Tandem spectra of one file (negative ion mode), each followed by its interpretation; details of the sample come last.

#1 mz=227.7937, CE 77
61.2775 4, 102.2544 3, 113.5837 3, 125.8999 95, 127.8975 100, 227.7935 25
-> Likely inorganic or metal-containing ion. A better scan would help confirm this. Confidence 0.78. RT = 6.8 min

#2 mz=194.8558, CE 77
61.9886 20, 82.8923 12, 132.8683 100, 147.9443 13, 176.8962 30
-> Likely inorganic or metal-containing ion. Confidence 0.80. RT = 7.0 min

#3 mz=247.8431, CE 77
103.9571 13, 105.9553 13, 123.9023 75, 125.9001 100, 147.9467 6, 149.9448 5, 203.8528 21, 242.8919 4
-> Likely inorganic or metal-containing ion. Confidence 0.80. RT = 7.2 min

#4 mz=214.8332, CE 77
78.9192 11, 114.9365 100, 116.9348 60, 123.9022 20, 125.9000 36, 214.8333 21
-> Likely inorganic or metal-containing ion. Confidence 0.80. RT = 7.2 min

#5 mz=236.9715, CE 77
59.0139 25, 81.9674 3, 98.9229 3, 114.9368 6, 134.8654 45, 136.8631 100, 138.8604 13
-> Likely inorganic or metal-containing ion. Confidence 0.65. The spectrum may be mixed. RT = 7.3 min

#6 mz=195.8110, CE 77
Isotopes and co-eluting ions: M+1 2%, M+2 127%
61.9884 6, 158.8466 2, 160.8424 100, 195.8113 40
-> Likely inorganic or metal-containing ion. A better scan would help confirm this. Confidence 0.78. RT = 7.4 min

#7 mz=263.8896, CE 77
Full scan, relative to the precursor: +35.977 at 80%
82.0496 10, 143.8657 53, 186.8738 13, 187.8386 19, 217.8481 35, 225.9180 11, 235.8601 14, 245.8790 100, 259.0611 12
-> Likely inorganic or metal-containing ion. Confidence 0.80. RT = 7.5 min

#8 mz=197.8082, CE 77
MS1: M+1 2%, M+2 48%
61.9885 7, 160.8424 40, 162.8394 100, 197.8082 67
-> Likely inorganic or metal-containing ion. A better scan would help confirm this. Confidence 0.76. RT = 7.5 min

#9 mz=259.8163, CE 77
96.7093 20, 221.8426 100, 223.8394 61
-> Likely inorganic or metal-containing ion. A better scan would help confirm this. Confidence 0.78. RT = 7.5 min

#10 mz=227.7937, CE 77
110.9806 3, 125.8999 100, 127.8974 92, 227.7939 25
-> Likely inorganic or metal-containing ion. A better scan would help confirm this. Confidence 0.78. RT = 7.5 min

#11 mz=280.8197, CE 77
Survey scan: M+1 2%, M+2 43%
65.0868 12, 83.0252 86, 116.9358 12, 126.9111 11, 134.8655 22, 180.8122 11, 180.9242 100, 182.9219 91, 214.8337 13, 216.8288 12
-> Likely inorganic or metal-containing ion. Confidence 0.80. RT = 7.6 min

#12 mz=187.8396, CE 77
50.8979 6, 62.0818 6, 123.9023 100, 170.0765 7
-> Likely inorganic or metal-containing ion. Confidence 0.65. RT = 7.6 min

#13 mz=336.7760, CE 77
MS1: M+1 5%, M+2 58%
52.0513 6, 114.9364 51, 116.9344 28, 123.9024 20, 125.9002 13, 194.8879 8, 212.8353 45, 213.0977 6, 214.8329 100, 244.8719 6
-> Likely inorganic or metal-containing ion. Confidence 0.80. RT = 7.6 min

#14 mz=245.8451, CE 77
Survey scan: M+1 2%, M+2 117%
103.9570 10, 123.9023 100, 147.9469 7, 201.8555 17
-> Likely inorganic or metal-containing ion. Confidence 0.80. RT = 7.6 min

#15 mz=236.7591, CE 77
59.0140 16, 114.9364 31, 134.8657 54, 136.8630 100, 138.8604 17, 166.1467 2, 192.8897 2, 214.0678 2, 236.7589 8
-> Likely inorganic or metal-containing ion. Confidence 0.80. RT = 7.7 min

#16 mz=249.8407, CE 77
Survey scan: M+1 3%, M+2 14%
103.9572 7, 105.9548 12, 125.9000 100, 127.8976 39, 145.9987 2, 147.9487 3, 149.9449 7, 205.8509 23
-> Likely inorganic or metal-containing ion. Confidence 0.80. RT = 7.7 min

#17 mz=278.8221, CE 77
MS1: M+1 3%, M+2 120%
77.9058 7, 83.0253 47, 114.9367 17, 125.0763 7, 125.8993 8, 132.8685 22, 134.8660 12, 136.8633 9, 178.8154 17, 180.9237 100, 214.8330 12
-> Likely inorganic or metal-containing ion. Confidence 0.80. RT = 7.7 min

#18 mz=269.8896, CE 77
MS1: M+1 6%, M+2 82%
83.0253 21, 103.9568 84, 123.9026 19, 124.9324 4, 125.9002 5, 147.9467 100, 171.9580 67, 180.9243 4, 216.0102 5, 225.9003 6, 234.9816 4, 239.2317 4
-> Likely inorganic or metal-containing ion. Confidence 0.80. RT = 7.7 min

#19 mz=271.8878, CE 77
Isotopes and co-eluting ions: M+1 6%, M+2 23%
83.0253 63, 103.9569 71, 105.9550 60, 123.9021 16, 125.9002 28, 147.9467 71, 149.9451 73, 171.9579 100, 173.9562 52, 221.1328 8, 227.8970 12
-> Likely inorganic or metal-containing ion. Confidence 0.80. RT = 7.7 min

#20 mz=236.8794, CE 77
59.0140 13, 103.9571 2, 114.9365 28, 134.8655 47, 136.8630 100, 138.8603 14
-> Likely inorganic or metal-containing ion. Confidence 0.80. The spectrum may be mixed. RT = 7.7 min

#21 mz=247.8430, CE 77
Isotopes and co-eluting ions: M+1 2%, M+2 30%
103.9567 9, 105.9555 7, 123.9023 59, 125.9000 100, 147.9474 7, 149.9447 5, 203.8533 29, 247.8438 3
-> Likely inorganic or metal-containing ion. Confidence 0.80. RT = 7.7 min

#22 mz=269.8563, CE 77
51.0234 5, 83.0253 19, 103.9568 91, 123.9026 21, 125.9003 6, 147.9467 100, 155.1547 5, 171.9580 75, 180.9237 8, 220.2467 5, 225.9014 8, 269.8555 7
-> Likely inorganic or metal-containing ion. Confidence 0.80. The spectrum may be mixed. RT = 7.7 min

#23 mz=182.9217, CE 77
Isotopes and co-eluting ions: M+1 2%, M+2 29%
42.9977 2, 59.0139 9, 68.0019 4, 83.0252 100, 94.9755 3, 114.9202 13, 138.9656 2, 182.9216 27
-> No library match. Formula: undetermined. RT = 7.7 min

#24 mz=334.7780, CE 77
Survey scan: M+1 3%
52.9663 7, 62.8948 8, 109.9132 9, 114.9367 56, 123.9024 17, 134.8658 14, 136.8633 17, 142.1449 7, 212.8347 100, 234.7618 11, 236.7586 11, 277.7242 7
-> Likely inorganic or metal-containing ion. Confidence 0.80. RT = 7.7 min

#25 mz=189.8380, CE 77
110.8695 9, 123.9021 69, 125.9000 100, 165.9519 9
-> Likely inorganic or metal-containing ion. Confidence 0.65. RT = 7.7 min

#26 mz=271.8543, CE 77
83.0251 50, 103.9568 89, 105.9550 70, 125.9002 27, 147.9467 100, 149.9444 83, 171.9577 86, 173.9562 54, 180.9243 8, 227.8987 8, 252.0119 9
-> Likely inorganic or metal-containing ion. Confidence 0.80. The spectrum may be mixed. RT = 7.8 min

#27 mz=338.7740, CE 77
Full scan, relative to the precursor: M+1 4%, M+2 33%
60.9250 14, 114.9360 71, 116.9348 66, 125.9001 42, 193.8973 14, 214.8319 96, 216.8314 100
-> Likely inorganic or metal-containing ion. Confidence 0.65. RT = 7.8 min

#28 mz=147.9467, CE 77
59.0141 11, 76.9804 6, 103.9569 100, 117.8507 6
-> Likely inorganic or metal-containing ion. Confidence 0.65. RT = 7.8 min

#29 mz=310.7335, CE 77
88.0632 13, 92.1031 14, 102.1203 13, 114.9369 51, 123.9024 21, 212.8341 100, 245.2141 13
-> Likely inorganic or metal-containing ion. Confidence 0.80. RT = 7.9 min

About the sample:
MS platform: Thermo Orbitrap Exploris 240
Run type: blank
Run details: material: Bacterial cells
Title: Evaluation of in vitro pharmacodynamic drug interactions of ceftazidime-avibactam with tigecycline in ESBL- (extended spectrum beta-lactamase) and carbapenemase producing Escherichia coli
